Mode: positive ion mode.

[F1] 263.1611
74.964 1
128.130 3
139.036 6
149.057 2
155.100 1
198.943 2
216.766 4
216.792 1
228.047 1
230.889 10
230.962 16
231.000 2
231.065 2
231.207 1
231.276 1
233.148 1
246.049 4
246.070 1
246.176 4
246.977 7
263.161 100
Best ion formula, uncertain: C14H24NaO3+. Another ion of the same compound would help confirm this. Observed at 14.2 min.

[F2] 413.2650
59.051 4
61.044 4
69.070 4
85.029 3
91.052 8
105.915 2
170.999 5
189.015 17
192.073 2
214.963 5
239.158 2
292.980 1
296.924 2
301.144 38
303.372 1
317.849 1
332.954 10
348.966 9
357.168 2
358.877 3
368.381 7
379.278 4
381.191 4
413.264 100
[M+Na]+ of C24H38O4; a weak lead is Diisooctyl phthalate, CC(C)CCCCCOC(=O)c1ccccc1C(=O)OCCCCCC(C)C or something close to it. Observed at 14.4 min.
Candidates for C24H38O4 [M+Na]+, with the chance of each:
  0.26 Dioctyl Phthalate, CCCCCCCCOC(=O)c1ccccc1C(=O)OCCCCCCCC
  0.07 Diisooctyl phthalate, CC(C)CCCCCOC(=O)c1ccccc1C(=O)OCCCCCC(C)C
  0.03 CCCCCCC(C)OC(=O)c1ccccc1C(=O)OC(C)CCCCCC
  0.64 not listed
Annotated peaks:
  m/z 59.051 C3H7O+
  m/z 69.070 C5H9+
  m/z 85.029 C4H5O2+
  m/z 189.015 C8H6NaO4+
  m/z 301.144 C16H22NaO4+
  m/z 413.264 C24H38NaO4+ precursor

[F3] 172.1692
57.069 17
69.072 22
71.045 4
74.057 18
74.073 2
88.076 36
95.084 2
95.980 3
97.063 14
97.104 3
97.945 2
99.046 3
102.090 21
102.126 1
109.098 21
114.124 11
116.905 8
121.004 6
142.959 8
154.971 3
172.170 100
Ion C10H22NO+, likely [M+H]+ of C10H21NO; structure open. Observed at 14.4 min.

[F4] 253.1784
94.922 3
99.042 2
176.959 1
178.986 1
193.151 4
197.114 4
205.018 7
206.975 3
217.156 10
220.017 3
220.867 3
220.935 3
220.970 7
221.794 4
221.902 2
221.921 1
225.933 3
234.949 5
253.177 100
Neutral losses: 2 H2O to 217.156, C4H8 to 197.114. No formula scored well. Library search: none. Observed at 14.3 min.

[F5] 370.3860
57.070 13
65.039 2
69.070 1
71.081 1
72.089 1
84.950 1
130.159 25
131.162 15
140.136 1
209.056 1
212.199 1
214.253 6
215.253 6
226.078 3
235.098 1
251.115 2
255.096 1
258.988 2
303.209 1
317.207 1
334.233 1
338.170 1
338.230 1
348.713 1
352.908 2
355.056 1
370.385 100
No formula scored well. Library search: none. Observed at 14.2 min.

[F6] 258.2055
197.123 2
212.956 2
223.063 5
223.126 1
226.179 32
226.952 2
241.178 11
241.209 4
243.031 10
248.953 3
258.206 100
Ion C14H28NO3+, likely [M+H]+ of C14H27NO3; structure open. This scan alone may not settle the call. Observed at 14.4 min.
Annotated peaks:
  m/z 226.179 C13H24NO2+ (CH4O lost)
  m/z 241.178 C14H25O3+ (NH3 lost)
  m/z 258.206 C14H28NO3+ precursor

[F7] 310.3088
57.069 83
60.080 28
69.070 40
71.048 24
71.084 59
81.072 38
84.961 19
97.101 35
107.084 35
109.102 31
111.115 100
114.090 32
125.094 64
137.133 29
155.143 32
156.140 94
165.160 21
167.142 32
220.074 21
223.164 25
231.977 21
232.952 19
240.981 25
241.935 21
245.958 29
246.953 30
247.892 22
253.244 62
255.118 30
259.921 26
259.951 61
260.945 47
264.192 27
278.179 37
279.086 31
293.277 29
No formula scored well. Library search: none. Observed at 14.0 min.

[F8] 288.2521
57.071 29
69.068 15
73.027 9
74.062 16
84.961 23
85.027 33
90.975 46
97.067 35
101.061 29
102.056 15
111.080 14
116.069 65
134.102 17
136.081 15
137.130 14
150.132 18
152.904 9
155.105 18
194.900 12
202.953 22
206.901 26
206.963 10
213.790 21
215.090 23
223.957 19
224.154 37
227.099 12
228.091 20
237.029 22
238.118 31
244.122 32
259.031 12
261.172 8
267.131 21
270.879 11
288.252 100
No formula scored well. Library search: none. Observed at 14.0 min.

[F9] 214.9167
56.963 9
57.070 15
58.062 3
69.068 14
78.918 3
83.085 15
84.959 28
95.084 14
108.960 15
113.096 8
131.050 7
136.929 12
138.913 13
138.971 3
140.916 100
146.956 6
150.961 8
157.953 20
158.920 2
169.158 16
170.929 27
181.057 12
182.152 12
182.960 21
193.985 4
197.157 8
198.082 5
Neutral losses: C2H2O3 to 140.916. No formula scored well. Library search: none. Observed at 14.2 min.

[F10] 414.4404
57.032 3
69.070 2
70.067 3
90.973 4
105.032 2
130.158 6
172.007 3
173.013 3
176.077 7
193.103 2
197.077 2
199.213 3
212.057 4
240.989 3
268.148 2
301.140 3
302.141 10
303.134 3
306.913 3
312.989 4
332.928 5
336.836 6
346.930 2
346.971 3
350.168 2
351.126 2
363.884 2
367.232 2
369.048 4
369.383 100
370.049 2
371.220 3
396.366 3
Neutral losses: C2H7N to 369.383. No formula scored well. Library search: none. Observed at 14.3 min.

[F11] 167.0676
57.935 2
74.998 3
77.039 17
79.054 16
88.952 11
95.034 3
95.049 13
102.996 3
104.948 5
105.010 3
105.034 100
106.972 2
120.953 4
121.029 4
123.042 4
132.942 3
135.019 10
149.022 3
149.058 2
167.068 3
Best ion formula, uncertain: C7H12NaO3+. Observed at 14.2 min.

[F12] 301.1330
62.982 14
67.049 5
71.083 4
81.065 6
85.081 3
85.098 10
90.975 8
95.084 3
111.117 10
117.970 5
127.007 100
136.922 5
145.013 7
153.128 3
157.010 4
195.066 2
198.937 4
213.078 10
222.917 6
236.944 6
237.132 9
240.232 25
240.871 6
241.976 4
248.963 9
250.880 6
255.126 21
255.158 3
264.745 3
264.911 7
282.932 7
Neutral losses: CH2O2 to 255.126. No formula scored well. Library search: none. Observed at 14.3 min.

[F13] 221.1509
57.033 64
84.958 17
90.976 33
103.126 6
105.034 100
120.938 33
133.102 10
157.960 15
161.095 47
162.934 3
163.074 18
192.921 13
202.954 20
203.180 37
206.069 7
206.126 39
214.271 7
Composition C12H22NaO2+; not identified further. Another ion of the same compound would help confirm this. Observed at 14.3 min.

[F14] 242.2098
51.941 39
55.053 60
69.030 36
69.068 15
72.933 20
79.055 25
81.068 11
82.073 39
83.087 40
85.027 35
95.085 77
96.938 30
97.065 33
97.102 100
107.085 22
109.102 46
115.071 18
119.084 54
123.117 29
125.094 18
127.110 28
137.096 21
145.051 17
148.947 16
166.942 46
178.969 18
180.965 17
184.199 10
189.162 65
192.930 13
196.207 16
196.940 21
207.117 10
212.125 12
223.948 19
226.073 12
Composition C14H28NO2+; not identified further. This scan alone may not settle the call. Observed at 14.1 min.

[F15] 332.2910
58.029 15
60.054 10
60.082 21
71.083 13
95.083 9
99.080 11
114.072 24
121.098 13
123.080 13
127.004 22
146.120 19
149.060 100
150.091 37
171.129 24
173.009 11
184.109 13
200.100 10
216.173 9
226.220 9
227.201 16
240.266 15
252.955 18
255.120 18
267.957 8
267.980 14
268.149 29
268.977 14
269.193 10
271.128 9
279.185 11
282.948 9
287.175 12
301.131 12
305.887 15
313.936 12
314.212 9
No formula scored well. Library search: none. Observed at 14.4 min.

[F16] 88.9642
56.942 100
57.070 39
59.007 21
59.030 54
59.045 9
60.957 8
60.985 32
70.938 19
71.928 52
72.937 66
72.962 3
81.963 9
Reads as inorganic or metal-containing ion. Observed at 14.3 min.

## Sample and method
Acquired on: 6545 Q-TOF LC/MS
Run type: blank
Project: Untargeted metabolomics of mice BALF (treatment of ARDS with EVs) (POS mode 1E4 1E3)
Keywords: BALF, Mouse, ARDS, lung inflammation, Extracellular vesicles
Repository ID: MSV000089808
